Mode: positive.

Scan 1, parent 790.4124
383.2307;999
790.4138;834 (C41H56N7O9+ precursor)
229.1578;489 (C16H21O+)
286.1789;243
384.2347;199
261.1250;184 (C14H17N2O3+)
233.1321;180 (C18H17+)
530.2961;165
155.0856;105 (C12H11+)
245.1305;96 (C14H17N2O2+)
136.0796;95
408.1963;90
562.2651;75
120.0850;68
230.1609;68
627.3499;67
505.2474;62
217.1362;57
ID: [M+H]+ of C41H55N7O9; probably CCC(C)C(NC(=O)C1CCCN1C(=O)CNC(=O)C1CCCN1C(=O)C(Cc1ccccc1)NC(=O)C1CCCN1C(=O)C(N)Cc1ccc(O)cc1)C(=O)O or a near isomer. (p = 0.71). Retention time: 221 s.
Ranked candidates for C41H55N7O9 [M+H]+: CCC(C)C(NC(=O)C1CCCN1C(=O)CNC(=O)C1CCCN1C(=O)C(Cc1ccccc1)NC(=O)C1CCCN1C(=O)C(N)Cc1ccc(O)cc1)C(=O)O (0.71); something else (0.29)

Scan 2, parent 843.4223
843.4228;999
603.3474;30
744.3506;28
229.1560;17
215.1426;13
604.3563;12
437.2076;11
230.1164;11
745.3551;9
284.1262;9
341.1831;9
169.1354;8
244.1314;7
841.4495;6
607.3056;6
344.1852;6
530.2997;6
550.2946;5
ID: C38H60N8NaO12+; most likely C38H60N8O12 as [M+Na]+. No structure assigned. This ion alone may not settle the call. (p = 0.82). Retention time: 215 s.

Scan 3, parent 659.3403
245.1168;999
217.1366;210
489.2354;194
246.1198;120
268.1681;113
392.1828;67
70.0712;56
490.2389;54
171.1166;43 (C13H15+)
387.2409;41
ID: [M+H]+ of C32H46N6O9; probably CC(NC(=O)C(N)C(C)C)C(=O)N1CCCC1C(=O)NC(Cc1ccccc1)C(=O)N1CCCC1C(=O)NC(CCC(=O)O)C(=O)O or a near isomer. Class: Carboxylic acids and derivatives. (p = 0.80). Retention time: 192 s.
Ranked candidates for C32H46N6O9 [M+H]+: CC(NC(=O)C(N)C(C)C)C(=O)N1CCCC1C(=O)NC(Cc1ccccc1)C(=O)N1CCCC1C(=O)NC(CCC(=O)O)C(=O)O (0.80); something else (0.20)

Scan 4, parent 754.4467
360.1938;999
344.1837;464
754.4547;239 (C39H60N7O8+ precursor)
197.1329;221 (C15H17+)
215.1404;207 (C10H19N2O3+)
263.1403;202 (C14H19N2O3+)
361.1973;180
296.2012;179 (C20H26NO+)
229.1592;153 (C16H21O+)
588.2997;121 (C29H42N5O8+)
227.1068;113 (C15H15O2+)
244.1327;104
230.1171;103 (C14H16NO2+)
395.2664;101
638.3445;82
217.1367;81
245.1245;78 (C9H17N4O4+)
211.1458;77 (C11H19N2O2+)
ID: Tentative composition C39H60N7O8+. (p = 0.71). Retention time: 224 s.

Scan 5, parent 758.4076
344.1838;999
588.3039;408
227.1055;203
345.1868;183
217.1364;147
589.3061;139
245.1311;129 (C19H17+)
758.4096;127 (C37H56N7O10+ precursor)
268.1683;111
491.2500;68
199.1109;63 (C14H15O+)
387.2401;50
229.1204;46 (C11H13N6+)
415.2357;45
247.1317;44
ID: C37H56N7O10+; most likely C37H55N7O10 as [M+H]+. No structure assigned. Class: Carboxylic acids and derivatives. (p = 0.88). Retention time: 209 s.
Ranked candidates for C37H55N7O10 [M+H]+: CC(NC(=O)C(N)C(C)C)C(=O)N1CCCC1C(=O)NC(Cc1ccccc1)C(=O)N1CCCC1C(=O)NC(CCC(=O)O)C(=O)NC(C(=O)O)C(C)C (in silico) (0.22); something else (0.78)

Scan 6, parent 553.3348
326.2100;999
229.1578;718 (C16H21O+)
263.1419;223
360.1925;216 (C19H26N3O4+)
200.1428;196 (C14H18N+)
327.2124;173
70.0707;84
230.1600;84
228.1371;66
201.1266;55 (C14H17O+)
195.1159;47 (C15H15+)
126.0599;43
ID: [M+H]+ of C26H44N6O7; a weak lead is CCC(C)C(NC(=O)C(N)CC(N)=O)C(=O)N1CCCC1C(=O)N1CCCC1C(=O)NC(CC(C)C)C(=O)O or something close to it. Class: Polypeptides. (p = 0.52). Retention time: 209 s.
Ranked candidates for C26H44N6O7 [M+H]+: CCC(C)C(NC(=O)C(N)CC(N)=O)C(=O)N1CCCC1C(=O)N1CCCC1C(=O)NC(CC(C)C)C(=O)O (0.36); CCC(C)C(NC(=O)C1CCCN1C(=O)C1CCCN1C(=O)C(NC(=O)C(N)CC(N)=O)C(C)CC)C(=O)O (in silico) (0.05); CC(C)CC(NC(=O)C1CCCN1C(=O)C1CCCN1C(=O)C(NC(=O)C(N)CCC(N)=O)C(C)C)C(=O)O (in silico) (0.03); something else (0.56)

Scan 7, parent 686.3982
686.4003;999 (C33H52N9O7+ precursor)
230.1172;283 (C14H16NO2+)
243.1369;215
229.1578;160 (C16H21O+)
669.3710;113 (C33H49N8O7+)
356.2188;97
245.1231;72
215.1437;71 (C15H19O+)
573.3156;71
440.2528;68
197.1326;62 (C15H17+)
244.1353;61
86.1001;58
217.1354;56 (C13H17N2O+)
344.1856;54
70.0704;52
211.1481;47 (C16H19+)
343.1998;43
ID: Tentative composition C33H52N9O7+. (p = 0.56). Retention time: 204 s.
Ranked candidates for C33H51N9O7 [M+H]+: CCC(C)C(NC(=O)C1CCCN1C(=O)C(Cc1ccccc1)NC(=O)C1CCCN1C(=O)CNC(=O)C(N)CCCNC(=N)N)C(=O)O (0.24); something else (0.76)

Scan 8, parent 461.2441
229.1581;999 (C16H21O+)
110.0760;401
157.1004;387 (C12H13+)
223.1583;345 (C8H23N4OS+)
263.1419;333
360.1945;235
205.1040;218 (C13H17S+)
251.1536;211
70.0707;193
183.1521;149
169.1382;146
197.1322;135 (C15H17+)
230.1609;123
178.1391;111
86.1020;103
129.1057;94
120.0848;91 (C5H14NS+)
361.1973;80
ID: C20H37N4O6S+; most likely C20H36N4O6S as [M+H]+. No structure assigned. Class: Carboxylic acids and derivatives. This scan alone may not settle the call. (p = 0.93). Retention time: 191 s.
Ranked candidates for C20H36N4O6S [M+H]+: CCC(C)C(NC(=O)C1CCCN1C(=O)C(CCSC)NC(=O)C(N)C(C)O)C(=O)O (in silico) (0.10); CSCCC(NC(=O)C(N)C(C)O)C(=O)N1CCCC1C(=O)NC(CC(C)C)C(=O)O (in silico) (0.05); something else (0.85)

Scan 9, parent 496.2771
266.1170;999 (C17H16NO2+)
351.2049;926
183.1526;840
70.0715;408
215.1427;335 (C15H19O+)
267.1184;167
352.2068;154
238.1217;149 (C16H16NO+)
211.1476;144 (C16H19+)
229.1575;139
171.1169;139 (C13H15+)
86.1016;126
183.0786;123
143.1223;106
379.1996;104 (C18H27N4O5+)
184.1562;102
110.0757;92
120.0857;68
ID: C23H38N5O7+; most likely C23H37N5O7 as [M+H]+. No structure assigned. (p = 0.86). Retention time: 199 s.

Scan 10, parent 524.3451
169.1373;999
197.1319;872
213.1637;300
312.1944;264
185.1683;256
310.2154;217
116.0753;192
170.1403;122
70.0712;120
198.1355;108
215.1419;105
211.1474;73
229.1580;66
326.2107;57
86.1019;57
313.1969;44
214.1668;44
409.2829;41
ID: C26H46N5O6+; most likely C26H45N5O6 as [M+H]+. No structure assigned. Retention time: 199 s.

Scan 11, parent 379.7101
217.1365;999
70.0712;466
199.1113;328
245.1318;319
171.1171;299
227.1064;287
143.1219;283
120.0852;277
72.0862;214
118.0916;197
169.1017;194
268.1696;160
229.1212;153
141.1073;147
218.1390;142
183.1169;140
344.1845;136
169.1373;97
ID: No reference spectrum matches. Formula: undetermined. Retention time: 212 s.

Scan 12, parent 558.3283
360.1939;999 (C19H26N3O4+)
263.1420;795
361.1972;247
264.1454;128
171.1531;70
70.0714;54
199.1473;53 (C15H19+)
195.1161;48 (C15H15+)
126.0592;46
ID: [M+H]+ of C29H43N5O6; probably CC(C)C(N)C(=O)NC(C(=O)N1CCCC1C(=O)N1CCCC1C(=O)NC(Cc1ccccc1)C(=O)O)C(C)C or a near isomer. Class: Polypeptides. (p = 0.78). Retention time: 204 s.
Ranked candidates for C29H43N5O6 [M+H]+: CC(C)C(N)C(=O)NC(C(=O)N1CCCC1C(=O)N1CCCC1C(=O)NC(Cc1ccccc1)C(=O)O)C(C)C (0.78); something else (0.22)

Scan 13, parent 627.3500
383.2309;999
229.1580;800 (C16H21O+)
286.1796;393 (C18H24NO2+)
155.0854;231 (C12H11+)
217.1372;229
627.3508;212 (C32H47N6O7+ precursor)
384.2328;193
245.1309;172 (C19H17+)
624.0352;166
530.2964;99 (C27H40N5O6+)
230.1617;98
287.1818;68
70.0716;65
337.2244;60
399.2079;55
252.1367;52
302.1512;47 (C16H20N3O3+)
183.1509;45
ID: [M+H]+ of C32H46N6O7; a weak lead is Isoleucine, L-prolyl-phenylalanyl-prolylglycyl-prolyl-, CCC(C)C(NC(=O)C1CCCN1C(=O)CNC(=O)C1CCCN1C(=O)C(Cc1ccccc1)NC(=O)C1CCCN1)C(=O)O or something close to it. Class: Polypeptides. (p = 0.70). Retention time: 207 s.
Ranked candidates for C32H46N6O7 [M+H]+: Isoleucine, L-prolyl-phenylalanyl-prolylglycyl-prolyl-, CCC(C)C(NC(=O)C1CCCN1C(=O)CNC(=O)C1CCCN1C(=O)C(Cc1ccccc1)NC(=O)C1CCCN1)C(=O)O (0.70); CC(C)CC(NC(=O)C1CCCN1C(=O)CNC(=O)C1CCCN1C(=O)C(Cc1ccccc1)NC(=O)C1CCCN1)C(=O)O (in silico) (0.03); something else (0.27)

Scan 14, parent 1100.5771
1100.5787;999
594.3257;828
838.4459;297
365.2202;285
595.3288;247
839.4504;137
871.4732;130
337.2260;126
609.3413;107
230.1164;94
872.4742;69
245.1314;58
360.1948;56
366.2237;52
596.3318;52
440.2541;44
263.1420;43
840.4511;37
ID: Composition C55H78N11O13+; not identified further. Class: Carboxylic acids and derivatives. (p = 0.98). Retention time: 219 s.

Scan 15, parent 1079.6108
852.4825;999
1079.6100;959 (C49H83N12O15+ precursor)
853.4865;413
865.4771;290
638.3511;238
866.4778;180
308.1979;143 (C16H26N3O3+)
854.4893;120
409.2472;114
639.3511;101
764.4332;87
215.1423;77 (C15H19O+)
537.3037;77
228.1374;68 (C15H18NO+)
620.3438;67
867.4724;59
325.1867;56
636.3717;50
ID: C49H83N12O15+; most likely C49H82N12O15 as [M+H]+. No structure assigned. Class: Polypeptides. This scan alone may not settle the call. (p = 0.90). Retention time: 206 s.
Ranked candidates for C49H82N12O15 [M+H]+: CCC(C)C(NC(=O)C(N)CC(N)=O)C(=O)N1CCCC1C(=O)N1CCCC1C(=O)NC(CC(C)C)C(=O)NC(C(=O)NC(CCC(N)=O)C(=O)NC(C(=O)N1CCCC1C(=O)NC(C(=O)O)C(C)C)C(C)O)C(C)O (0.28); something else (0.72)

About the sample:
Species: Staphylococcus aureus
Mass spectrometer: maXis
Study design: Untargeted metabolomics of Staphylococcus aureus grown in cation-adjusted Mueller-Hinton broth (CA-MHB) as part of an antimicrobial resistance metabolomics project.
Preparation in this study: Untargeted reversed-phase C18 HRLC-MS/MS on a maXis instrument.
Sample metadata: method: RP-C18 untargeted HRLC-MS/MS, maXis; medium: CA-MHB
Data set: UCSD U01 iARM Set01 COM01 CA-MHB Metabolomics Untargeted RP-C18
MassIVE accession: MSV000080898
